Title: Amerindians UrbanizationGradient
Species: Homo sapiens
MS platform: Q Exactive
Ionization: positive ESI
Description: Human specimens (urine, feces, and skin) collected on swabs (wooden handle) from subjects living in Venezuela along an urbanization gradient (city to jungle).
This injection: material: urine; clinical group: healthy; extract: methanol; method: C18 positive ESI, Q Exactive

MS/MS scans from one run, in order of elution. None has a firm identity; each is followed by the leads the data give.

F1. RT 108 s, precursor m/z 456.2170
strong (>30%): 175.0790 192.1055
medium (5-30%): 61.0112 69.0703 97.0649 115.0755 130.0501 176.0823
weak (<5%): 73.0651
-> Small ions: 130.0501 C5H8NO3+, 69.0703 C5H9+. Ranked ion formulas (unconfirmed): C21H34N3O6S+ 0.19. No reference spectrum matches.

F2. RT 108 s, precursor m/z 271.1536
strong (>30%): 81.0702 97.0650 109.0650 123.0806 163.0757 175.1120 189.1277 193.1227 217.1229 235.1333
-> Mass differences fit 2 H2O to 235.1333, 3 H2O to 217.1229. Small ions: 81.0702 C6H9+. No confident formula. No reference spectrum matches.

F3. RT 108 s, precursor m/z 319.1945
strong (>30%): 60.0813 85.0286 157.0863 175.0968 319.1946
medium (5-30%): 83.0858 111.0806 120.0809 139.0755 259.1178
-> Small ions: 120.0809 C8H10N+, 85.0286 C4H5O2+, 83.0858 C6H11+, 60.0813 C3H10N+. Often a marker: 120.0809 (phenylalanine immonium), 85.0286 (the acylcarnitine marker); isomers are possible. No confident formula. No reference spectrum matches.

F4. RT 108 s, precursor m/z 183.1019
strong (>30%): 57.0340 [C3H5O+] 107.0493 [C7H7O+ (C3H8O2 lost)] 119.0857 [C9H11+ (CH2O2 + H2O lost)] 123.0806 [C8H11O+ (C2H4O2 lost)] 137.0963 [C9H13O+ (CH2O2 lost)] 165.0913 [C10H13O2+ (H2O lost)]
medium (5-30%): 79.0545 [C6H7+] 81.0702 [C6H9+] 95.0857 [C7H11+ (C3H4O3 lost)] 183.1020 [C10H15O3+ precursor]
-> Composition C10H15O3+; not identified further. This scan alone may not settle the call.

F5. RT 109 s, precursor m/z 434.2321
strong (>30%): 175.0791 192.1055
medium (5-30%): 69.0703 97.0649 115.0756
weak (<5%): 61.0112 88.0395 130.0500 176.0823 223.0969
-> Small ions: 69.0703 C5H9+. Ranked ion formulas (unconfirmed): C19H36N3O6S+ 0.10. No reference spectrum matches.

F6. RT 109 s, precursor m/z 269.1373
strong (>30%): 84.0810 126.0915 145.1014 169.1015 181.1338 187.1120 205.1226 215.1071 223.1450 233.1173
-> Mass differences fit 2 H2O to 233.1173, 3 H2O to 215.1071, CH2O2 + H2O to 205.1226. Small ions: 169.1015 C13H13+, 145.1014 C11H13+, 84.0810 C5H10N+. Often a marker: 84.0810 (lysine or pipecolate immonium); isomers are possible. No confident formula. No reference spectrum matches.

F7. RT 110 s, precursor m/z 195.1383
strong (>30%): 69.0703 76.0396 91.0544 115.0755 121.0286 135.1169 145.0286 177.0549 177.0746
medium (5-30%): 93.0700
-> Likely formula C12H18O2 ([M+H]+, ion C12H19O2+). Much of the strong signal is not assigned to this ion.

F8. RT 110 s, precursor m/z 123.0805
strong (>30%): 67.0547 [C5H7+ (C3H4O lost)] 79.0182 [C5H3O+ (C3H8 lost)] 79.0546 [C6H7+ (C2H4O lost)] 81.0702 [C6H9+ (C2H2O lost)] 88.0233 95.0493 [C6H7O+ (C2H4 lost)] 95.0857 [C7H11+ (CO lost)] 105.0337 123.0806 [C8H11O+ precursor]
medium (5-30%): 56.9654
-> Likely formula C8H10O ([M+H]+, ion C8H11O+).

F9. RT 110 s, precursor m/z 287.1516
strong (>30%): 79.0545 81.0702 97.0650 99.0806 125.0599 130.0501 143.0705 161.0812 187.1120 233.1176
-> Small ions: 81.0702 C6H9+, 79.0545 C6H7+. No confident formula. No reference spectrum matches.

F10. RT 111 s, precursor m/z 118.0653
strong (>30%): 91.0544 [C7H7+ (HCN lost)] 95.0493 118.0655 [C8H8N+ precursor]
medium (5-30%): 58.0657 59.0735 72.0812 76.0397 105.0449 109.0650 115.0543
-> Composition C8H8N+; not identified further. This scan alone may not settle the call.

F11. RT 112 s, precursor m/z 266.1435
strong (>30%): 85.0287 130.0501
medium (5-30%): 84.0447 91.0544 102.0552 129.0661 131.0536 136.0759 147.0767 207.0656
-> Small ions: 102.0552 C4H8NO2+, 91.0544 C7H7+. Often a marker: 91.0544 (benzyl or tropylium); isomers are possible. Ranked ion formulas (unconfirmed): C11H24NO4S+ 0.08. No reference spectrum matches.

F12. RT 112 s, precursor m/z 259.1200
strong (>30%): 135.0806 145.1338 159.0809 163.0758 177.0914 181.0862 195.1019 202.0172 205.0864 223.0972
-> No confident formula. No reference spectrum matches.

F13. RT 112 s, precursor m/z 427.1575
strong (>30%): 150.0778 [C6H8N5+]
medium (5-30%): 251.1257 [C10H15N6O2+] 295.1147 [C11H15N6O4+]
weak (<5%): 100.0759 151.0823
-> [M+H]+ of C16H22N6O8; best candidate, uncertain: CC(O)C(NC(=O)N(C)c1ncnc2c1ncn2C1OC(CO)C(O)C1O)C(=O)O. Class: Purine nucleosides.
Structure candidates for C16H22N6O8 [M+H]+, most likely first: CC(O)C(NC(=O)N(C)c1ncnc2c1ncn2C1OC(CO)C(O)C1O)C(=O)O, p=51% | CN(C(=O)NC1OCC(O)C1O)c1ncnc2c1ncn2C1OC(CO)C(O)C1O, p=3% | other, p=46%

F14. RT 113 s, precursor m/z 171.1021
strong (>30%): 57.0341 [C3H5O+] 69.0703 [C5H9+] 79.0546 [C6H7+ (C3H8O3 lost)] 83.0858 [C6H11+ (C3H4O3 lost)] 93.0701 [C7H9+ (C2H6O3 lost)] 97.0650 [C6H9O+ (C3H6O2 lost)] 107.0857 [C8H11+ (CH2O2 + H2O lost)] 111.0806 [C7H11O+ (C2H4O2 lost)] 125.0963 [C8H13O+ (CH2O2 lost)] 153.0913 [C9H13O2+ (H2O lost)]
-> Likely formula C9H14O3 ([M+H]+, ion C9H15O3+).

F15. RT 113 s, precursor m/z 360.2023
strong (>30%): 85.0287 [C4H5O2+] 86.0967 [C5H12N+] 139.0756 [C8H11O2+] 360.2021 [C17H30NO7+ precursor]
medium (5-30%): 60.0813 [C3H10N+] 163.0757 [C10H11O2+] 167.1070 [C10H15O2+] 183.1016 [C10H15O3+] 239.0904 265.1073 [C14H17O5+ (C3H13NO2 lost)]
-> Likely formula C17H29NO7 ([M+H]+, ion C17H30NO7+). Class: Fatty Acyls.
